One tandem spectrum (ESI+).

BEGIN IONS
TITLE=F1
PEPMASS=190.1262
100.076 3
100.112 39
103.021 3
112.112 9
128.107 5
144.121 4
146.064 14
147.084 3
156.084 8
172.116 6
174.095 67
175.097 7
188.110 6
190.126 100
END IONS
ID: Tentative composition C9H20NOS+.
Peaks: 100.076 C5H10NO+ loss of C4H10S; 100.112 C6H14N+ loss of C3H6OS; 103.021 C4H7OS+ loss of C5H13N; 112.112 C7H14N+ loss of C2H6OS; 128.107 C7H14NO+ loss of C2H6S; 146.064 C6H12NOS+ loss of C3H8; 147.084 C7H15OS+ loss of C2H5N; 156.084 C8H14NS+ loss of CH6O; 172.116 C9H18NS+ loss of H2O; 174.095 C8H16NOS+ loss of CH4; 190.126 C9H20NOS+ (precursor)
Candidates for C9H19NOS [M+H]+, with the chance of each: EPTC, CCCN(CCC)C(=O)SCC: 0.38; CSCCCNC(C)CC(C)=O (in silico): 0.04; something else: 0.58
